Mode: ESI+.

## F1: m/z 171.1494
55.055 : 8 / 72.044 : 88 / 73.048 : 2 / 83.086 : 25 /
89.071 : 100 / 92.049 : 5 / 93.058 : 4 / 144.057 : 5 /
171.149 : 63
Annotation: Likely formula C9H18N2O ([M+H]+, ion C9H19N2O+). (p = 0.90). RT = 4.9 min.
Peaks: 171.149: C9H19N2O+ (precursor); 92.049: C6H6N+ (C3H13NO lost); 89.071: C3H9N2O+ (C6H10 lost); 83.086: C6H11+ (C3H8N2O lost); 72.044: C3H6NO+ (C6H13N lost); 55.055: C4H7+
Ranked candidates for C9H18N2O [M+H]+: 28% 3-Cyclohexyl-1,1-dimethylurea, CN(C)C(=O)NC1CCCCC1; 72% something else

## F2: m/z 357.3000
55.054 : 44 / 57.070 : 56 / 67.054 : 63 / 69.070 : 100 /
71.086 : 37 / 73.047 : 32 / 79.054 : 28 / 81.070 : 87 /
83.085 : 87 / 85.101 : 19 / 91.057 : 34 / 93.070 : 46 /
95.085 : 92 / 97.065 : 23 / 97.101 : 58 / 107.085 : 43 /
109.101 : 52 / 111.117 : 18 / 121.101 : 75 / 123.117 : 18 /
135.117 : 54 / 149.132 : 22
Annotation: A weak lead: MG 18:1, C21H40O4, [M+H]+. (p = 0.51). RT = 2.0 min.
Peaks: 149.132: C11H17+; 135.117: C10H15+; 123.117: C9H15+; 121.101: C9H13+; 111.117: C8H15+; 109.101: C8H13+; 107.085: C8H11+; 97.101: C7H13+; 97.065: C6H9O+; 95.085: C7H11+; 93.070: C7H9+; 85.101: C6H13+; 83.085: C6H11+; 81.070: C6H9+; 79.054: C6H7+; 71.086: C5H11+; 69.070: C5H9+; 67.054: C5H7+; 57.070: C4H9+; 55.054: C4H7+

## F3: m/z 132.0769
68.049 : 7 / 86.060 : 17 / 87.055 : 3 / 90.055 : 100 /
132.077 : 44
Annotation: [M+H]+ of C4H9N3O2; probably Creatine, CN(CC(=O)O)C(=N)N or a near isomer. Class: Carboxylic acids and derivatives. (p = 0.77). RT = 8.9 min.
Peaks: 132.077: C4H10N3O2+ (precursor); 90.055: C3H8NO2+ (CH2N2 lost)
Ranked candidates for C4H9N3O2 [M+H]+: 45% Creatine, CN(CC(=O)O)C(=N)N; 55% something else

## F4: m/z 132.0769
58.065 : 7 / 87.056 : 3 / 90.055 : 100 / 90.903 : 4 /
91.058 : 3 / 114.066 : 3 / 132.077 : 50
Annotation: [M+H]+ of C4H9N3O2; a weak lead is Creatine, CN(CC(=O)O)C(=N)N or something close to it. Class: Carboxylic acids and derivatives. (p = 0.64). RT = 8.1 min.
Peaks: 132.077: C4H10N3O2+ (precursor); 90.055: C3H8NO2+ (CH2N2 lost); 58.065: C3H8N+ (CH2N2O2 lost)
Ranked candidates for C4H9N3O2 [M+H]+: 43% Creatine, CN(CC(=O)O)C(=N)N; 57% something else

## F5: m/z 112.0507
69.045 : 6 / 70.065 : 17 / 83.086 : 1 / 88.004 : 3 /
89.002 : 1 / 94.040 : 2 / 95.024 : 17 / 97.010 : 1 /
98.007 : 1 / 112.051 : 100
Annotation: Best ion formula, uncertain: C4H6N3O+. The call may need more than this one scan. (p = 0.78). RT = 11.5 min.
Peaks: 112.051: C4H6N3O+ (precursor); 95.024: C4H3N2O+ (NH3 lost); 94.040: C4H4N3+ (H2O lost); 69.045: C3H5N2+ (HNCO lost)

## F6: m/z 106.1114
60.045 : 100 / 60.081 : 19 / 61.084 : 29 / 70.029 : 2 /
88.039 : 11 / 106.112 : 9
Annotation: Fragments with one fitting formula: 60.081 C3H10N+. RT = 10.7 min

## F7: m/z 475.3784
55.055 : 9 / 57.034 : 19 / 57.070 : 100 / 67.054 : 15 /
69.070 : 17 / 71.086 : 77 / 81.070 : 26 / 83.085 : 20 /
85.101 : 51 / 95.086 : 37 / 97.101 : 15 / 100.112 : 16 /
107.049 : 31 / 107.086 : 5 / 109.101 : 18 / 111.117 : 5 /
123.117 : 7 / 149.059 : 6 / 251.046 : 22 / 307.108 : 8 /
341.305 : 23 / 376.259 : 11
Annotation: Best ion formula, uncertain: C30H51O4+. (p = 0.89). RT = 2.0 min.
Peaks: 341.305: C21H41O3+; 149.059: C9H9O2+; 123.117: C9H15+; 111.117: C8H15+; 109.101: C8H13+; 107.086: C8H11+; 107.049: C7H7O+; 97.101: C7H13+; 95.086: C7H11+; 85.101: C6H13+; 83.085: C6H11+; 81.070: C6H9+; 71.086: C5H11+; 69.070: C5H9+; 67.054: C5H7+; 57.070: C4H9+; 57.034: C3H5O+; 55.055: C4H7+

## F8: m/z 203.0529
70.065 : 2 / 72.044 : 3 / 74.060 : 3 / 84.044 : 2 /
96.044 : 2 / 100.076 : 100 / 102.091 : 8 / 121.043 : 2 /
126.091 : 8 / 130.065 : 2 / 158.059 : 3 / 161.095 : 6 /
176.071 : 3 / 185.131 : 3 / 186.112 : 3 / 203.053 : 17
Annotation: Best ion formula, uncertain: C6H12NaO6+. Some main peaks are unassigned, so the spectrum may be mixed. RT = 8.1 min

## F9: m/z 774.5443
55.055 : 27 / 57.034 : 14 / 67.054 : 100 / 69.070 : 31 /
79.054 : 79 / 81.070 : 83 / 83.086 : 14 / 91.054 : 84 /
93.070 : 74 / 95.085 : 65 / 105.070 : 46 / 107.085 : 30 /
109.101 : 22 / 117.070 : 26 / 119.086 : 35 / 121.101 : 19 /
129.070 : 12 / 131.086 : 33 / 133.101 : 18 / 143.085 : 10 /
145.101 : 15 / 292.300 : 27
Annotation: Best ion formula, uncertain: C45H77NO7P+. Class: Glycerophospholipids. (p = 0.89). RT = 2.2 min.
Peaks: 292.300: C20H38N+; 145.101: C11H13+; 143.085: C11H11+; 133.101: C10H13+; 131.086: C10H11+; 129.070: C10H9+; 121.101: C9H13+; 119.086: C9H11+; 117.070: C9H9+; 109.101: C8H13+; 107.085: C8H11+; 105.070: C8H9+; 95.085: C7H11+; 93.070: C7H9+; 91.054: C7H7+; 83.086: C6H11+; 81.070: C6H9+; 79.054: C6H7+; 69.070: C5H9+; 67.054: C5H7+; 57.034: C3H5O+; 55.055: C4H7+

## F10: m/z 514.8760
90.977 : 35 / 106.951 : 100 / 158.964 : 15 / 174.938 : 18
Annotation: Reads as inorganic or metal-containing ion. (p = 0.80). RT = 11.9 min

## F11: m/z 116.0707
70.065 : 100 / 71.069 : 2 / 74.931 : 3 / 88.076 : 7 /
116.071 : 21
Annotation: [M+H]+ of C5H9NO2; probably Proline, O=C(O)C1CCCN1 or a near isomer. Class: Carboxylic acids and derivatives. (p = 0.77). RT = 8.1 min.
Peaks: 116.071: C5H10NO2+ (precursor); 88.076: C4H10NO+ (CO lost); 70.065: C4H8N+ (CH2O2 lost)
Ranked candidates for C5H9NO2 [M+H]+: 38% Proline, O=C(O)C1CCCN1; 62% something else

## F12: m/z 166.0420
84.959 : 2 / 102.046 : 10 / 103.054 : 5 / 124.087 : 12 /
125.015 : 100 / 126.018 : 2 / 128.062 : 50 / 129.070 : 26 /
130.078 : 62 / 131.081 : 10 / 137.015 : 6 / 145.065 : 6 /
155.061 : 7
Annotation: Best ion formula, uncertain: C9H9ClN+. Another ion of the same compound would help confirm this. RT = 5.0 min

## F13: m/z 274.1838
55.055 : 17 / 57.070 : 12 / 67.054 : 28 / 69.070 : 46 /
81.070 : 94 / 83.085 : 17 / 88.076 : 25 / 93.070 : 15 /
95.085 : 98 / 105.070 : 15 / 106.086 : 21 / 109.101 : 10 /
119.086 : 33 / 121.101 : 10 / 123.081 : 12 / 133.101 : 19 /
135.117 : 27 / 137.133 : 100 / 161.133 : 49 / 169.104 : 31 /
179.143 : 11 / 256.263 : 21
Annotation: Best ion formula, uncertain: C14H28NO2S+. (p = 0.78). RT = 3.8 min.
Peaks: 179.143: C12H19O+ (C2H9NOS lost); 169.104: C10H17S+; 161.133: C12H17+; 137.133: C10H17+; 135.117: C10H15+; 133.101: C10H13+; 123.081: C8H11O+; 121.101: C9H13+; 119.086: C9H11+; 109.101: C8H13+; 106.086: C4H12NO2+; 105.070: C8H9+; 95.085: C7H11+; 93.070: C7H9+; 88.076: C4H10NO+; 83.085: C6H11+; 81.070: C6H9+; 69.070: C5H9+; 67.054: C5H7+; 57.070: C4H9+; 55.055: C4H7+

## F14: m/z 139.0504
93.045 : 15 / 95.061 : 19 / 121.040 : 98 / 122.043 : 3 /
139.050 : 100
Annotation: [M+H]+ of C6H6N2O2, probably Urocanic acid, O=C(O)C=Cc1cnc[nH]1. Class: Azoles. (p = 0.81). RT = 7.3 min.
Peaks: 139.050: C6H7N2O2+ (precursor); 121.040: C6H5N2O+ (H2O lost); 95.061: C5H7N2+ (CO2 lost); 93.045: C5H5N2+ (CH2O2 lost)
Ranked candidates for C6H6N2O2 [M+H]+: 81% Urocanic acid, O=C(O)C=Cc1cnc[nH]1; 19% something else

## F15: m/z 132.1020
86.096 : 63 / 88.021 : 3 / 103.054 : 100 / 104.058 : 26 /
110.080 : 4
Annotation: Likely formula C6H13NO2 ([M+H]+, ion C6H14NO2+). Some main peaks are unassigned, so the spectrum may be mixed. RT = 5.9 min

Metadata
Source: Mus musculus
Preparation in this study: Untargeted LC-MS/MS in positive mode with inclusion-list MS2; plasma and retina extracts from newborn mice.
Method: positive mode LC-MS/MS
Dataset: MetaboLights MTBLS856 - GNPS Serine and 1-carbon metabolism are required for HIF-mediated protection against retinopathy of prematurity.
Keywords: GNPS Metabolomics MetaboLights
Accession: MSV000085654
